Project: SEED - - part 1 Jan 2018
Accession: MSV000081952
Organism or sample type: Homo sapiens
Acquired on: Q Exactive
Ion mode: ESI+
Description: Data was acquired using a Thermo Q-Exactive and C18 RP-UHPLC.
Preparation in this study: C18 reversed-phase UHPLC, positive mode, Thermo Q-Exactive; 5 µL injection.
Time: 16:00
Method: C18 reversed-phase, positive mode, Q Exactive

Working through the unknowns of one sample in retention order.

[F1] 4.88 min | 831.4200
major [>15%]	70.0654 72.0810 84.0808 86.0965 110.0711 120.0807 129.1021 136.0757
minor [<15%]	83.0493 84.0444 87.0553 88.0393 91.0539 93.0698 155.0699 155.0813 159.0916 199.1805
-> Fragments with one fitting formula: 159.0916 C10H11N2+, 155.0813 C7H11N2O2+, 136.0757 C8H10NO+, 129.1021 C6H13N2O+, 120.0807 C8H10N+, 110.0711 C5H8N3+, 93.0698 C7H9+, 91.0539 C7H7+, 88.0393 C3H6NO2+, 87.0553 C3H7N2O+, 86.0965 C5H12N+, 84.0808 C5H10N+, 84.0444 C4H6NO+, 83.0493 C5H7O+, 72.0810 C4H10N+, 70.0654 C4H8N+. Often a marker: 136.0757 (tyrosine immonium), 120.0807 (phenylalanine immonium), 110.0711 (histidine immonium); isomers are possible.

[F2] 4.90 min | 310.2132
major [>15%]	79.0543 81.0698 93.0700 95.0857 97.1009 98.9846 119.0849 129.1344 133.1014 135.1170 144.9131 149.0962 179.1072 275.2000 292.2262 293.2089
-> Fragments with one fitting formula: 149.0962 C10H13O+, 135.1170 C10H15+, 133.1014 C10H13+, 119.0849 C9H11+, 97.1009 C7H13+, 95.0857 C7H11+, 93.0700 C7H9+, 81.0698 C6H9+, 79.0543 C6H7+.

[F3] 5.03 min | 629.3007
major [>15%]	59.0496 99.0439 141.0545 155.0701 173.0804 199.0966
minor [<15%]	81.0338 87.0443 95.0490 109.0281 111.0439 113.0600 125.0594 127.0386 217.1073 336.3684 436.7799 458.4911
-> Candidate ion formulas, none certain: C27H49O16+ 0.77. The first would be C27H48O16 as [M+H]+. If C27H49O16+: assigned ions: 217.1073 C10H17O5+, 199.0966 C10H15O4+, 173.0804 C8H13O4+, 155.0701 C8H11O3+, 141.0545 C7H9O3+, 127.0386 C6H7O3+, 125.0594 C7H9O2+, 113.0600 C6H9O2+, 111.0439 C6H7O2+, 109.0281 C6H5O2+, 99.0439 C5H7O2+, 95.0490 C6H7O+, 87.0443 C4H7O2+, 81.0338 C5H5O+, 59.0496 C3H7O+.
